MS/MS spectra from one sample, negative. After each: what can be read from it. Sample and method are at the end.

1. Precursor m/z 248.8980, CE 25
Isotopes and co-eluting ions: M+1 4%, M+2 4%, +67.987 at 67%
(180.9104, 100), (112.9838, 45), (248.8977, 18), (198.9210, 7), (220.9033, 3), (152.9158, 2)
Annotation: Likely inorganic or metal-containing ion. (p = 0.80). Elutes at 1329 s.

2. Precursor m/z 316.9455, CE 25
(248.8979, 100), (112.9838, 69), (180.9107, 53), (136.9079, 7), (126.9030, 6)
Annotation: Likely inorganic or metal-containing ion. (p = 0.80) The spectrum may be mixed. Elutes at 1329 s.

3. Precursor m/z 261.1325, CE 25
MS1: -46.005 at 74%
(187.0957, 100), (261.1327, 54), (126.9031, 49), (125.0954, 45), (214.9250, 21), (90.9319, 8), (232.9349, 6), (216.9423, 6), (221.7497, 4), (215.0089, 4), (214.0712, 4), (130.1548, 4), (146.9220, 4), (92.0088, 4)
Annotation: Tentative composition C12H21O6-. This scan alone may not settle the call. (p = 0.83). Elutes at 1329 s.
Peaks: m/z 125.0954 C8H13O- loss of C4H8O5; m/z 187.0957 C9H15O4- loss of C3H6O2; m/z 261.1327 C12H21O6- precursor

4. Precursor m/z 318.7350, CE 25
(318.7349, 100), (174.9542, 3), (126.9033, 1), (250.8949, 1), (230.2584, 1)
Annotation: Likely inorganic or metal-containing ion. (p = 0.65). Elutes at 1330 s.

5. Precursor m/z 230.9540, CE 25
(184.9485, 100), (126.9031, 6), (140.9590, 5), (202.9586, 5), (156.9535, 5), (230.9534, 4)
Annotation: Likely inorganic or metal-containing ion. (p = 0.80). Elutes at 1330 s.

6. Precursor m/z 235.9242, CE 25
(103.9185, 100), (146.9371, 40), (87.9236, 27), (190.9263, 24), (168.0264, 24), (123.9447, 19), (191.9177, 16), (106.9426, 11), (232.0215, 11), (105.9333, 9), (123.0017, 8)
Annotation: Likely inorganic or metal-containing ion. (p = 0.80). Elutes at 1330 s.

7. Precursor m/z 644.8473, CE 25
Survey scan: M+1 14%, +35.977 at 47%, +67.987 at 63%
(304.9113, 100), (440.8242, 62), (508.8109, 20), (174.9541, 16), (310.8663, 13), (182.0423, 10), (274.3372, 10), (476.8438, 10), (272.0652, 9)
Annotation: Likely inorganic or metal-containing ion. (p = 0.80). Elutes at 1331 s.

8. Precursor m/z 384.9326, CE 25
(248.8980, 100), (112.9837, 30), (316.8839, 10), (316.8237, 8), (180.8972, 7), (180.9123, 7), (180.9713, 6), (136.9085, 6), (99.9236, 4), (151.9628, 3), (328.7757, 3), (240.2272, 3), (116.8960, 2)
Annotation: Likely inorganic or metal-containing ion. (p = 0.80) The spectrum may be mixed. Elutes at 1331 s.

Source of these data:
Mass spectrometer: Thermo Q Exactive Plus Orbitrap
Study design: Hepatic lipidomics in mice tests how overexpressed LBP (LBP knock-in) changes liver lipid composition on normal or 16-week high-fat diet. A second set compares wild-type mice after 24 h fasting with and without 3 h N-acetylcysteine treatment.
This injection: run type: pooled QC; method: negative mode, reversed phase C18; material: Liver; chromatography: Reversed phase; ACQUITY UPLC CSH C18 (100 x 2.1mm,1.7um)
Project: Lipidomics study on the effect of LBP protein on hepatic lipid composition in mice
